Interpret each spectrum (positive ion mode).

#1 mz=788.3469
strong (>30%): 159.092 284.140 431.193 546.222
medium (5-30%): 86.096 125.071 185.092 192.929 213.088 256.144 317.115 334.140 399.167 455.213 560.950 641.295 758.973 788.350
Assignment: By mass alone: 159.092 C10H11N2+, 125.071 C6H9N2O+, 86.096 C5H12N+. Commonly read as 159.092 (tryptophan immonium), though other structures fit. RT 260 s.

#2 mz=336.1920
strong (>30%): 120.081 [C8H10N+] 177.102 [C10H13N2O+]
medium (5-30%): 86.096 [C5H12N+] 132.102 [C6H14NO2+]
Assignment: C17H26N3O4+; most likely C17H25N3O4 as [M+H]+. No structure assigned. Confidence 1.00. RT 262 s.
Possible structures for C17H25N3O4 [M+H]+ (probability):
Gly-Phe-Leu, CC(C)CC(NC(=O)C(Cc1ccccc1)NC(=O)CN)C(=O)O: 20%
Gly-Phe-Ile, CCC(C)C(NC(=O)C(Cc1ccccc1)NC(=O)CN)C(=O)O: 6%
Phe-Gly-Leu, CC(C)CC(NC(=O)CNC(=O)C(N)Cc1ccccc1)C(=O)O: 3%
not listed: 71%

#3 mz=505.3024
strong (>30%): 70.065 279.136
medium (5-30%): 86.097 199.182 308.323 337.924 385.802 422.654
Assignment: Best ion formula, uncertain: C26H41N4O6+. This scan alone may not settle the call. RT 253 s.

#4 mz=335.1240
strong (>30%): 91.054 [C7H7+] 132.081 [C9H10N+] 160.076 [C10H10NO+] 206.081 [C11H12NO3+] 220.097 [C12H14NO3+]
medium (5-30%): 70.028 [C3H4NO+] 74.060 [C3H8NO+] 84.044 [C4H6NO+] 88.039 [C3H6NO2+] 102.055 [C4H8NO2+] 105.070 [C8H9+] 116.034 [C4H6NO3+] 130.050 [C5H8NO3+] 130.066 171.077 [C7H11N2O3+] 174.092 [C11H12NO+] 217.098 302.225
Assignment: C16H19N2O6+; most likely C16H18N2O6 as [M+H]+. No structure assigned. Confidence 0.72. RT 255 s.

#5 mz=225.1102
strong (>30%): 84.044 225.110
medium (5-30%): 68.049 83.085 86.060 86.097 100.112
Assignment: By mass alone: 86.097 C5H12N+, 86.060 C4H8NO+, 83.085 C6H11+, 68.049 C4H6N+. Commonly read as 86.097 (leucine or isoleucine immonium), though other structures fit. RT 256 s.

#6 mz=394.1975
strong (>30%): 86.096 [C5H12N+] 120.081 [C8H10N+] 235.109 [C12H15N2O3+]
medium (5-30%): 70.065 [C4H8N+] 130.065 [C9H8N+] 132.101 [C6H14NO2+] 172.076 [C11H10NO+] 175.087 [C10H11N2O+] 217.098 240.836 263.139 [C14H19N2O3+] 283.691
weak (<5%): 104.052
Assignment: C19H28N3O6+; most likely C19H27N3O6 as [M+H]+. No structure assigned. Likely class: Polypeptides. Confidence 0.96. RT 254 s.
Possible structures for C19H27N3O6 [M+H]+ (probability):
Asp-Phe-Leu, CC(C)CC(NC(=O)C(Cc1ccccc1)NC(=O)C(N)CC(=O)O)C(=O)O: 30%
Asp-Phe-Ile, CCC(C)C(NC(=O)C(Cc1ccccc1)NC(=O)C(N)CC(=O)O)C(=O)O: 18%
not listed: 52%

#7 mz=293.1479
strong (>30%): 86.060 [C4H8NO+]
medium (5-30%): 100.039 [C4H6NO2+] 120.081 [C8H10N+] 138.053 [C5H9NNaO2+] 160.060 [C6H10NO4+] 196.095 [C8H15NNaO3+ loss of C5H7NO]
weak (<5%): 114.055 293.149 [C13H22N2NaO4+ (precursor)]
Assignment: C13H22N2NaO4+; most likely C13H22N2O4 as [M+Na]+. No structure assigned. Likely class: Carboxylic acids and derivatives. This scan alone may not settle the call. Confidence 0.92. RT 251 s.

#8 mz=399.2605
strong (>30%): 70.065 [C4H8N+] 229.155 [C11H21N2O3+]
medium (5-30%): 86.096 [C5H12N+] 143.118 [C7H15N2O+] 155.081 [C7H11N2O2+] 183.149 [C10H19N2O+] 286.177 [C13H24N3O4+]
weak (<5%): 127.087 190.131
Assignment: [M+H]+ of C19H34N4O5; a weak lead is CCC(C)C(NC(=O)C1CCCN1C(=O)C(NC(=O)C(C)N)C(C)C)C(=O)O or something close to it. Confidence 0.52. RT 254 s.
Possible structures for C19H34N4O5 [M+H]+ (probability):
CCC(C)C(NC(=O)C1CCCN1C(=O)C(NC(=O)C(C)N)C(C)C)C(=O)O: 36%
CC(C)CC(NC(=O)C1CCCN1C(=O)C(NC(=O)C(C)N)C(C)C)C(=O)O (in silico): 3%
not listed: 61%

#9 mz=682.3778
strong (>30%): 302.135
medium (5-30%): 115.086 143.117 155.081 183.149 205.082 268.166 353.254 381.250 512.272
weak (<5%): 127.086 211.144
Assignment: By mass alone: 155.081 C7H11N2O2+, 143.117 C7H15N2O+, 115.086 C5H11N2O+. RT 254 s.

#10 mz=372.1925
strong (>30%): 128.071 [C6H10NO2+] 132.081 [C9H10N+] 201.139 [C13H17N2+]
medium (5-30%): 70.065 [C4H8N+] 84.081 [C5H10N+] 105.070 [C8H9+] 165.102 [C9H13N2O+] 193.097 [C10H13N2O2+] 213.106 229.134 [C14H17N2O+] 257.129 [C15H17N2O2+] 275.140
weak (<5%): 86.096 [C5H12N+] 100.076 [C5H10NO+] 120.081 [C8H10N+]
Assignment: C20H26N3O4+; most likely C20H25N3O4 as [M+H]+. No structure assigned. Confidence 0.71. RT 250 s.

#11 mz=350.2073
strong (>30%): 120.081 [C8H10N+]
medium (5-30%): 86.097 [C5H12N+] 191.119
weak (<5%): 70.065 [C4H8N+] 149.854
Assignment: C18H28N3O4+; most likely C18H27N3O4 as [M+H]+. No structure assigned. Confidence 0.77. RT 253 s.
Possible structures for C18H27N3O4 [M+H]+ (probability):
Ala-Phe-Leu, CC(C)CC(NC(=O)C(Cc1ccccc1)NC(=O)C(C)N)C(=O)O: 30%
Leu-Phe-Ala, CC(C)CC(N)C(=O)NC(Cc1ccccc1)C(=O)NC(C)C(=O)O: 7%
Phe-Leu-Ala, CC(C)CC(NC(=O)C(N)Cc1ccccc1)C(=O)NC(C)C(=O)O: 7%
Ala-Phe-Ile, CCC(C)C(NC(=O)C(Cc1ccccc1)NC(=O)C(C)N)C(=O)O: 6%
CNCC(=O)NC(Cc1ccccc1)C(=O)NC(CC(C)C)C(=O)O (in silico): 3%
not listed: 47%

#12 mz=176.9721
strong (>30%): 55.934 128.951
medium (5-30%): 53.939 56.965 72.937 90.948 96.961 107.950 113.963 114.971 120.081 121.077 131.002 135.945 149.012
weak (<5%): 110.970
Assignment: Likely inorganic or metal-containing ion. Confidence 0.80. RT 261 s.

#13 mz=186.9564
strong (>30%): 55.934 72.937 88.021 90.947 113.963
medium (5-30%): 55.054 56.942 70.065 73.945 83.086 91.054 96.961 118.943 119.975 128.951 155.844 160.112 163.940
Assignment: Likely inorganic or metal-containing ion. Confidence 0.80. RT 255 s.

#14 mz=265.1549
strong (>30%): 55.934 120.081 [C8H10N+]
medium (5-30%): 55.054 [C4H7+] 69.070 [C5H9+] 70.024 72.081 [C4H10N+] 109.101 [C8H13+] 122.071 149.083 [C9H11NO+•] 164.987 192.983
Assignment: [M+H]+ of C14H20N2O3; a weak lead is Phenylalanylvaline, CC(C)C(NC(=O)C(N)Cc1ccccc1)C(=O)O or something close to it. Likely class: Carboxylic acids and derivatives. Confidence 0.63. RT 260 s.
Possible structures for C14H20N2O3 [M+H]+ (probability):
Phenylalanylvaline, CC(C)C(NC(=O)C(N)Cc1ccccc1)C(=O)O: 20%
Valylphenylalanine, CC(C)C(N)C(=O)NC(Cc1ccccc1)C(=O)O: 4%
not listed: 76%

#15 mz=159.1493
strong (>30%): 55.934 75.055 [C2H7N2O+ loss of C6H12]
medium (5-30%): 57.045 [C2H5N2+] 57.070 [C4H9+] 72.937 76.933 90.948
weak (<5%): 58.029 71.929 128.951
Assignment: C8H19N2O+; most likely C8H18N2O as [M+H]+. No structure assigned. Confidence 0.75. RT 258 s.

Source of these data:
Sample origin: Amycolatopsis japonicum
Mass spectrometer: Orbitrap ID-X
Study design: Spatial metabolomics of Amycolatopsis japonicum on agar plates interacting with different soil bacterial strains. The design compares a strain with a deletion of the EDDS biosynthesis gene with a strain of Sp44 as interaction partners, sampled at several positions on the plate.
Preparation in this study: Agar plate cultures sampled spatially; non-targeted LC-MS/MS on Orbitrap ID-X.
Sample metadata: setting: agar plate
Study: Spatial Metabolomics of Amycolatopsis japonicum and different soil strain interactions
Tags: Amycolatopsis japonicum, Soil bacteria, Metabolic interaction
